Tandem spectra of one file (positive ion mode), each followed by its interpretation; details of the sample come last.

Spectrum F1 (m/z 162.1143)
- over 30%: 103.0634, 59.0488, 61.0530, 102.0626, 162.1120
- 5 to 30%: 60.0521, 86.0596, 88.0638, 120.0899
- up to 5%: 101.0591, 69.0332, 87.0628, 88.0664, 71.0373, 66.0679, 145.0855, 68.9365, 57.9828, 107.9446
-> Ion formula C6H14N3O2+; adduct and structure open. The selected precursor is its M+2 isotope peak. Observed at 246 s. Energy setting: 35.

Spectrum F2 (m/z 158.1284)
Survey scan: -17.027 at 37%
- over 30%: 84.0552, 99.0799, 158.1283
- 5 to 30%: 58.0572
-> Tentative composition C7H16N3O+. Observed at 255 s. Energy setting: 35.
Assigned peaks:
- 84.0552 C3H6N3+ (C4H10O lost)
- 99.0799 C6H11O+ (CH5N3 lost)
- 158.1283 C7H16N3O+ (precursor)
Ranked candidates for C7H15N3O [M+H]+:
- 5-methyl-N-propoxy-4,5-dihydro-1H-imidazol-2-amine, CCCONC1=NCC(C)N1, p=0.37
- 2-(5,5-dimethyloxolan-3-yl)guanidine, CC1(C)CC(N=C(N)N)CO1, p=0.08
- N-(2-methylpropoxy)-4,5-dihydro-1H-imidazol-2-amine, CC(C)CONC1=NCCN1, p=0.05
- none of these, p=0.50

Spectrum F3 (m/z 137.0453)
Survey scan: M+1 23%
- over 30%: 137.0452
- 5 to 30%: 110.0342, 119.0347, 94.0395, 55.0288
- up to 5%: 58.0461, 110.0380, 97.9113, 59.9758, 51.9480, 51.8988
-> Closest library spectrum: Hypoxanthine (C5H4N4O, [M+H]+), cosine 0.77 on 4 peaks; too weak to name it. Losses from the precursor: H2O to 119.0347, HCN to 110.0342, HNCO to 94.0395. Observed at 260 s. Energy setting: 35.

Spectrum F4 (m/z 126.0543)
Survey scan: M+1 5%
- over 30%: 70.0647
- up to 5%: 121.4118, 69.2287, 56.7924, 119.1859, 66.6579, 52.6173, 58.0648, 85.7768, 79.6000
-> Ion formula C6H8NO2+; adduct and structure open. Observed at 263 s. Energy setting: 35.
Assigned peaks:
- 70.0647 C4H8N+ (C2O2 lost)

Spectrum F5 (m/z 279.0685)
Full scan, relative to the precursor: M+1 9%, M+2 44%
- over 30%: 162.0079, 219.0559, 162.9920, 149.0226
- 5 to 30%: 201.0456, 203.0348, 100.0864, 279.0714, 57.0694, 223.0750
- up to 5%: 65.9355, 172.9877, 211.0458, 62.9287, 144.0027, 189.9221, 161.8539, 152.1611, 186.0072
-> No confident match or formula. Observed at 263 s. Energy setting: 35.

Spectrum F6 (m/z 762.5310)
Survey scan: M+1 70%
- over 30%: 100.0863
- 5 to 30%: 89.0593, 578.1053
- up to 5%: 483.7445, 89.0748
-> Not annotated. Observed at 264 s. Energy setting: 35.

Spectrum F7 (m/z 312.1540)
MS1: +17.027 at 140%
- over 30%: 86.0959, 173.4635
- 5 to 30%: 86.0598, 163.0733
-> Tentative composition C14H22N3O5+. Observed at 276 s. Energy setting: 35.
Assigned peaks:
- 86.0598 C4H8NO+
- 86.0959 C5H12N+
- 163.0733 C8H9N3O+•

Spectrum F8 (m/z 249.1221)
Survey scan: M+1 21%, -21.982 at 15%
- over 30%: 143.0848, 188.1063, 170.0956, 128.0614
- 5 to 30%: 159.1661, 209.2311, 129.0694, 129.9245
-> Likely formula C13H16N2O3 ([M+H]+, ion C13H17N2O3+). This scan alone may not settle the call. Observed at 277 s. Energy setting: 35.
Assigned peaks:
- 128.0614 C10H8+•
- 129.0694 C10H9+
- 143.0848 C11H11+
- 170.0956 C12H12N+ (CH5NO3 lost)
- 188.1063 C12H14NO+ (CH3NO2 lost)

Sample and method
Source: Homo sapiens
Mass spectrometer: Obitrap ID-X Tribrid
Study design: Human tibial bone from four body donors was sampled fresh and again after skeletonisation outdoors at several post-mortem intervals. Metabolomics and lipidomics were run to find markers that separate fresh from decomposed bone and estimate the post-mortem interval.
This injection: clinical group: deceased body donor; decomposition stage: Fresh; material: tibial bone; method: HILIC, positive ESI, metabolomics; time: 2-10 days (fresh, pre-placement)
Study: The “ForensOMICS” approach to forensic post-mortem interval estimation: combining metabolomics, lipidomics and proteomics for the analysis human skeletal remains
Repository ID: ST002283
